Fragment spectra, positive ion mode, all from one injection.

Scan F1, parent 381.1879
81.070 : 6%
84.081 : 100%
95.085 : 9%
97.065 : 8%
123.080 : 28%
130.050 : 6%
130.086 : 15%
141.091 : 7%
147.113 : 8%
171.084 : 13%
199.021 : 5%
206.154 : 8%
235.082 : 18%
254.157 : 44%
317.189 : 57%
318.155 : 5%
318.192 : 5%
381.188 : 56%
By mass alone: 147.113 C6H15N2O2+, 141.091 C8H13O2+, 130.086 C6H12NO2+, 130.050 C5H8NO3+, 123.080 C8H11O+, 97.065 C6H9O+, 95.085 C7H11+, 84.081 C5H10N+, 81.070 C6H9+. Possible markers: 84.081 (lysine or pipecolate immonium). Formula candidates: C16H33N2O4S2+, score 0.11. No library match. tR 2.1 min.

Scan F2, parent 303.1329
60.081 : 15% "C3H10N+"
84.044 : 10% "C4H6NO+"
85.028 : 100% "C4H5O2+"
86.096 : 13% "C5H12N+"
95.085 : 24% "C7H11+"
113.096 : 23% "C7H13O+"
132.102 : 10% "C6H14NO2+"
141.091 : 33% "C8H13O2+"
158.154 : 21%
162.022 : 11%
172.042 : 24%
195.091 : 13% "C13H11N2+"
197.074 : 10%
197.128 : 11%
215.085 : 12%
261.090 : 8%
285.122 : 28% "C16H17N2O3+ (H2O lost)"
303.133 : 14% "precursor"
Tentative composition C16H19N2O4+. Another ion of the same compound would help confirm this. Confidence 0.76. tR 2.1 min.

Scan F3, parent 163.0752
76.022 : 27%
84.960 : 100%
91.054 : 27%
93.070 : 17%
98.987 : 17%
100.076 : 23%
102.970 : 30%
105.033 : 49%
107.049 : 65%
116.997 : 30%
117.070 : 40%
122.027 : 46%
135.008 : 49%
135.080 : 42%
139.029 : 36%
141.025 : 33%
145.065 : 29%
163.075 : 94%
Ion formula C10H11O2+; adduct and structure open. tR 2.1 min.

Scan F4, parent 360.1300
70.065 : 24%
85.028 : 47% "C4H5O2+"
89.060 : 21% "C4H9O2+"
103.039 : 32% "C4H7O3+"
107.049 : 44% "C7H7O+"
121.065 : 100% "C8H9O+"
139.075 : 80% "C8H11O2+"
141.018 : 25% "C6H5O4+"
149.060 : 14% "C9H9O2+"
149.096 : 20% "C10H13O+"
163.075 : 17% "C10H11O2+"
165.055 : 15% "C9H9O3+"
167.070 : 29% "C9H11O3+"
183.065 : 50% "C9H11O4+"
183.100 : 18%
184.037 : 26% "C8H8O5+•"
241.107 : 19% "C12H17O5+"
275.070 : 16%
Tentative composition C15H22NO9+. Likely class: Organooxygen compounds. Confidence 0.78. tR 2.1 min.

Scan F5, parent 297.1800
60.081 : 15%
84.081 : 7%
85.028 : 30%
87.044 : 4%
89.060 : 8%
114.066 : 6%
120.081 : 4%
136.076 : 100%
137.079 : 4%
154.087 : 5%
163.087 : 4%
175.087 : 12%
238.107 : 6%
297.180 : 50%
By mass alone: 136.076 C8H10NO+, 89.060 C4H9O2+, 85.028 C4H5O2+, 84.081 C5H10N+, 60.081 C3H10N+. Possible markers: 136.076 (tyrosine immonium), 85.028 (the acylcarnitine marker). Formula candidates: C15H25N2O4+, score 0.32. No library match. tR 2.1 min.

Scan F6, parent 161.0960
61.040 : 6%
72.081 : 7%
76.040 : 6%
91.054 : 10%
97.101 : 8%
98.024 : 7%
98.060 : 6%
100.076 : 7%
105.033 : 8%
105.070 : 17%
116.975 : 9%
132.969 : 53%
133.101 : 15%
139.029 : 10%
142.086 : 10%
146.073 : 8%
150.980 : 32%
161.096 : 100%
Tentative composition C11H13O+. tR 2.1 min.

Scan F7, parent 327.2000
85.028 : 6% "C4H5O2+"
89.060 : 100% "C4H9O2+ (*CCOCCO)"
99.044 : 33% "C5H7O2+"
117.055 : 4% "C5H9O3+"
133.086 : 48% "C6H13O3+ (*CCOCCOCCO)"
152.071 : 29%
177.112 : 10% "C8H17O4+ (*CCOCCOCCOCCO)"
327.200 : 5% "precursor"
Likely heptaethylene glycol, OCCOCCOCCOCCOCCOCCOCCO (C14H30O8, [M+H]+). Likely class: Organooxygen compounds. Confidence 0.79. tR 2.2 min.
Chance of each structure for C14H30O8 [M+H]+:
heptaethylene glycol, OCCOCCOCCOCCOCCOCCOCCO: 79%
other: 21%

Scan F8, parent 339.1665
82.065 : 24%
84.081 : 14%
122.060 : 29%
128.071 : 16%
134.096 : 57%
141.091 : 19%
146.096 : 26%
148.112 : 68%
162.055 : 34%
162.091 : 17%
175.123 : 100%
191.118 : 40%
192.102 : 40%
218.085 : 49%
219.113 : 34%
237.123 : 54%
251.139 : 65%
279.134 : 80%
By mass alone: 148.112 C10H14N+, 146.096 C10H12N+, 134.096 C9H12N+, 128.071 C6H10NO2+, 122.060 C7H8NO+, 84.081 C5H10N+, 82.065 C5H8N+. Formula candidates: C15H23N4O5+, score 0.15. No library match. tR 2.2 min.

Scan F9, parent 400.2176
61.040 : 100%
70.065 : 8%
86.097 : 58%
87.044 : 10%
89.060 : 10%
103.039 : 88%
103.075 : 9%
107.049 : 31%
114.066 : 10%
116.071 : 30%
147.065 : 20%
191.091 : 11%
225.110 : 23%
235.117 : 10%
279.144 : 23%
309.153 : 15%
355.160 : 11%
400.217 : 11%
Probably not a sample metabolite as such: magnesium adduct ion, MgC18H34NO7+. Confidence 0.54. tR 2.2 min.

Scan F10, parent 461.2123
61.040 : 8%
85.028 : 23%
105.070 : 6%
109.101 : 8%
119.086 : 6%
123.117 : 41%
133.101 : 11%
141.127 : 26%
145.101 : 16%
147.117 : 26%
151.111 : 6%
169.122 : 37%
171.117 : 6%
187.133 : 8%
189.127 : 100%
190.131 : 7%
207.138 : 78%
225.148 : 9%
Formula candidates: C20H33N2O10+, score 0.60. Assuming C20H33N2O10+: peaks explained: 225.148 C13H21O3+, 207.138 C13H19O2+, 189.127 C13H17O+, 187.133 C10H19O3+, 171.117 C13H15+, 169.122 C10H17O2+, 151.111 C10H15O+, 147.117 C11H15+, 145.101 C11H13+, 141.127 C9H17O+, 133.101 C10H13+, 123.117 C9H15+, 119.086 C9H11+, 109.101 C8H13+, 105.070 C8H9+, 85.028 C4H5O2+. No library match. tR 2.2 min.

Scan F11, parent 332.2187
60.045 : 7% "C2H6NO+"
61.040 : 27%
69.070 : 8% "C5H9+"
70.065 : 13% "C4H8N+"
72.081 : 16% "C4H10N+"
85.028 : 17% "C4H5O2+"
86.096 : 100% "C5H12N+"
120.081 : 8% "C8H10N+"
132.102 : 18% "C6H14NO2+"
135.080 : 8% "C9H11O+"
149.060 : 29% "C9H9O2+"
173.129 : 36% "C8H17N2O2+"
177.068 : 8%
201.123 : 23% "C9H17N2O3+"
219.134 : 39% "C9H19N2O4+"
248.080 : 9%
253.097 : 6%
287.080 : 9%
C15H30N3O5+; most likely C15H29N3O5 as [M+H]+. No structure assigned. This scan alone may not settle the call. Confidence 0.88. tR 2.2 min.
Chance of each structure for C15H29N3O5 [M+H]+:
Ile-Ser-Ile, CCC(C)C(N)C(=O)NC(CO)C(=O)NC(C(=O)O)C(C)CC: 9%
Leu-Ser-Leu, CC(C)CC(N)C(=O)NC(CO)C(=O)NC(CC(C)C)C(=O)O: 5%
Ile-Ser-Leu, CCC(C)C(N)C(=O)NC(CO)C(=O)NC(CC(C)C)C(=O)O: 4%
Leu-Ser-Ile, CCC(C)C(NC(=O)C(CO)NC(=O)C(N)CC(C)C)C(=O)O: 3%
other: 79%

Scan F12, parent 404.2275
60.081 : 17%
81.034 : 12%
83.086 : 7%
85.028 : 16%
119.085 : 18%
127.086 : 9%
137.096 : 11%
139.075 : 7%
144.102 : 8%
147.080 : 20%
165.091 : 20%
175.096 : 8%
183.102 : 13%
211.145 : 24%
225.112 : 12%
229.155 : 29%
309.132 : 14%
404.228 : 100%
By mass alone: 144.102 C7H14NO2+, 137.096 C9H13O+, 127.086 C6H11N2O+, 119.085 C9H11+, 85.028 C4H5O2+, 83.086 C6H11+, 81.034 C5H5O+, 60.081 C3H10N+. Possible markers: 85.028 (the acylcarnitine marker). Formula: undetermined. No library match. tR 2.2 min.

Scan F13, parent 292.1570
60.081 : 9% "C3H10N+"
85.028 : 11% "C4H5O2+"
89.042 : 100% "C4H9S+"
185.081 : 4% "C9H13O4+"
292.157 : 47% "precursor"
Tentative composition C13H26NO4S+. This scan alone may not settle the call. Confidence 0.77. tR 2.2 min.

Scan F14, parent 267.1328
82.065 : 4% "C5H8N+"
84.081 : 3% "C5H10N+"
85.028 : 6% "C4H5O2+"
121.065 : 3% "C8H9O+"
123.052 : 3% "C4H8N2NaO+"
130.050 : 5% "C5H8NO3+"
134.096 : 6% "C9H12N+"
146.096 : 7% "C10H12N+"
148.075 : 2% "C9H10NO+"
148.112 : 32% "C10H14N+"
151.048 : 13% "C5H8N2NaO2+"
152.032 : 13% "C5H7NNaO3+"
163.123 : 6% "C10H15N2+"
169.058 : 18% "C5H10N2NaO3+ (C6H10O lost)"
191.118 : 5% "C11H15N2O+ (H5NaO3 lost)"
192.102 : 12% "C11H14NO2+ (H6NNaO2 lost)"
250.105 : 14% "C11H17NNaO4+ (NH3 lost)"
267.131 : 100% "precursor"
Likely hexanoylglutamine, CCCCCC(=O)NC(CCC(N)=O)C(=O)O or a close isomer (C11H20N2O4, [M+Na]+). Likely class: Carboxylic acids and derivatives. Confidence 0.77. tR 2.2 min.
Chance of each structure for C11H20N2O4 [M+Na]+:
hexanoylglutamine, CCCCCC(=O)NC(CCC(N)=O)C(=O)O: 13%
other: 87%

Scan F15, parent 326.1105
70.065 : 11% "C4H8N+"
85.028 : 16% "C4H5O2+"
89.060 : 16%
115.050 : 34% "C4H7N2O2+"
116.071 : 44% "C5H10NO2+"
121.065 : 18% "C8H9O+"
123.053 : 15% "C4H8N2NaO+"
136.076 : 16% "C8H10NO+"
138.091 : 10% "C8H12NO+"
151.048 : 10% "C5H8N2NaO2+"
152.032 : 15% "C5H7NNaO3+"
155.118 : 63%
183.113 : 93% "C9H15N2O2+"
193.086 : 18% "C11H13O3+"
196.108 : 12% "C9H14N3O2+"
281.089 : 10% "C14H14N2NaO3+ (CH3NO lost)"
309.084 : 21% "C15H14N2NaO4+ (NH3 lost)"
326.110 : 100% "precursor"
Tentative composition C15H17N3NaO4+. Confidence 0.56. tR 2.2 min.
Chance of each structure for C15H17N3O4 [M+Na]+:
indol-3-ylacetylglutamine, NC(=O)CCC(NC(=O)Cc1c[nH]c2ccccc12)C(=O)O: 35%
other: 65%

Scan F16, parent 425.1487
70.065 : 12% "C4H8N+"
75.044 : 30% "C3H7O2+"
86.097 : 12% "C5H12N+"
92.049 : 12% "C6H6N+"
94.065 : 19% "C6H8N+"
108.044 : 28% "C6H6NO+"
124.039 : 12% "C6H6NO2+"
124.087 : 34% "C6H10N3+"
156.011 : 22% "C6H6NO2S+"
195.138 : 10% "C12H19O2+"
204.044 : 60%
213.125 : 12% "C13H15N3+•"
238.107 : 11% "C12H16NO4+"
248.132 : 8%
249.111 : 8%
279.090 : 8%
302.069 : 14% "C12H16NO6S+"
425.149 : 100% "precursor"
C18H25N4O6S+; most likely C18H24N4O6S as [M+H]+. No structure assigned. Confidence 0.89. tR 2.2 min.
Chance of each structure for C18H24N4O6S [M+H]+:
Cc1cc(C)nc(NS(=O)(=O)c2ccc(NC3OC(C)C(O)C(O)C3O)cc2)n1 (in silico): 21%
other: 79%

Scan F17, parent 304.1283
84.044 : 6% "C4H6NO+"
129.066 : 13% "C5H9N2O2+"
130.051 : 18% "C5H8NO3+ (*C(CCC(N)=O)C(=O)O)"
130.065 : 100% "C9H8N+ indolylmethyl (quinolinium)"
131.069 : 4%
147.076 : 17% "C5H11N2O3+ (*NC(CCC(N)=O)C(=O)O)"
158.060 : 12% "C10H8NO+ (*C(=O)Cc1c[nH]c2ccccc12)"
175.087 : 6% "C10H11N2O+ (*NC(=O)Cc1c[nH]c2ccccc12)"
Likely indol-3-ylacetylglutamine, NC(=O)CCC(NC(=O)Cc1c[nH]c2ccccc12)C(=O)O (C15H17N3O4, [M+H]+). Likely class: Carboxylic acids and derivatives. Confidence 0.72. tR 2.2 min.
Chance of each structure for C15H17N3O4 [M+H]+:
indol-3-ylacetylglutamine, NC(=O)CCC(NC(=O)Cc1c[nH]c2ccccc12)C(=O)O: 72%
other: 28%

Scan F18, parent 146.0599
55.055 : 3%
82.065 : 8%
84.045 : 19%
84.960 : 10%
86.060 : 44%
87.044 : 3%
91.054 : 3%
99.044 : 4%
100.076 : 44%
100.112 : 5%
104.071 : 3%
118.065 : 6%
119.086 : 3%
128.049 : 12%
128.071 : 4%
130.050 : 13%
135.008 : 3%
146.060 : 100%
Ion formula C9H8NO+; adduct and structure open. tR 2.2 min.

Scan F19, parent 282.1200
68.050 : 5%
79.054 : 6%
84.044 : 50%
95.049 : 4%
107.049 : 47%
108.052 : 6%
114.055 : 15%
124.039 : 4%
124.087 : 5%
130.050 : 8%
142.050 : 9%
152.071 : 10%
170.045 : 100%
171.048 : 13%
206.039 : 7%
By mass alone: 152.071 C8H10NO2+, 130.050 C5H8NO3+, 114.055 C5H8NO2+, 107.049 C7H7O+, 84.044 C4H6NO+, 79.054 C6H7+, 68.050 C4H6N+. Possible markers: 84.044 (glutamate or glutamine fragment). Formula: undetermined. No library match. tR 2.3 min.

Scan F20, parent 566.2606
70.065 : 64% "C4H8N+"
116.071 : 84% "C5H10NO2+"
120.081 : 53% "C8H10N+"
130.065 : 9% "C9H8N+"
263.139 : 100% "C14H19N2O3+"
264.142 : 8%
Tentative composition C29H36N5O7+. Confidence 0.77. tR 2.3 min.

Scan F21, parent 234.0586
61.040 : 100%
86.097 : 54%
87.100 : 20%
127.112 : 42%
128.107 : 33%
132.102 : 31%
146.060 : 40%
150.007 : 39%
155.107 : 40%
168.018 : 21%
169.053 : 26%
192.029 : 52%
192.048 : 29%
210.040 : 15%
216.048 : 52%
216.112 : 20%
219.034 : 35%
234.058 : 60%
Ion formula C12H12NO2S+; adduct and structure open. This scan alone may not settle the call. Some main peaks are unassigned, so the spectrum may be mixed. tR 2.3 min.

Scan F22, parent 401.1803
67.055 : 13% "C5H7+"
85.065 : 24% "C5H9O+"
95.085 : 100% "C7H11+"
107.085 : 11% "C8H11+"
113.060 : 23% "C6H9O2+"
119.085 : 23% "C9H11+"
121.101 : 12% "C9H13+"
123.080 : 56% "C8H11O+"
135.117 : 29% "C10H15+"
147.117 : 13% "C11H15+"
149.096 : 61% "C10H13O+"
151.148 : 8% "C11H19+"
161.132 : 30% "C12H17+"
163.112 : 10% "C11H15O+"
165.127 : 16% "C11H17O+"
189.127 : 47% "C13H17O+"
207.138 : 85% "C13H19O2+"
225.148 : 18% "C13H21O3+"
C19H29O9+; most likely C19H28O9 as [M+H]+. No structure assigned. Confidence 0.85. tR 2.3 min.

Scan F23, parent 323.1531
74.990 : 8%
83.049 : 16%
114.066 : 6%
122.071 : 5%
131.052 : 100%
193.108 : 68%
Formula candidates: C15H23N4O2S+, score 0.64. If right, neutral C15H22N4O2S, [M+H]+. Assuming C15H23N4O2S+: assigned ions: 193.108 C9H13N4O+, 131.052 C6H11OS+, 122.071 C6H8N3+, 114.066 C4H8N3O+, 83.049 C5H7O+, 74.990 C2H3OS+. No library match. tR 2.3 min.

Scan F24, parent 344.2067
60.081 : 10% "C3H10N+"
85.028 : 25% "C4H5O2+"
88.039 : 20% "C3H6NO2+"
89.060 : 10% "C4H9O2+"
95.085 : 20% "C7H11+"
116.071 : 10% "C5H10NO2+"
123.080 : 10% "C8H11O+"
133.086 : 7% "C6H13O3+"
137.096 : 13% "C9H13O+"
141.091 : 11% "C8H13O2+"
144.066 : 50% "C6H10NO3+"
150.055 : 100% "C8H8NO2+"
165.091 : 20% "C10H13O2+"
168.066 : 46% "C8H10NO3+"
183.102 : 11% "C10H15O3+"
260.081 : 8%
298.164 : 7% "C15H24NO5+ (C2H6O lost)"
344.207 : 74% "precursor"
Tentatively the lipid CAR 10:2;O2 (C17H29NO6, [M+H]+). Confidence 0.70. tR 2.3 min.

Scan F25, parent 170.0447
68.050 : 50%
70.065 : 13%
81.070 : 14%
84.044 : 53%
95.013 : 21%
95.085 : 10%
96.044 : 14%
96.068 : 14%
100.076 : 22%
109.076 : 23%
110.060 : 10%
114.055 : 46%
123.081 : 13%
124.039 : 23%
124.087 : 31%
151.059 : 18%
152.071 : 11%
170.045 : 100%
Ion formula C7H8NO4+; adduct and structure open. tR 2.3 min.

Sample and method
Species: Homo sapiens
MS platform: Q Exactive
Preparation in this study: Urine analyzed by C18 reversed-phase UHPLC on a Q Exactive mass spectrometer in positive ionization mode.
Run details: method: C18 RP-UHPLC positive mode, Q Exactive; material: urine; clinical group: healthy
Data set: SEED Grants - - Urine
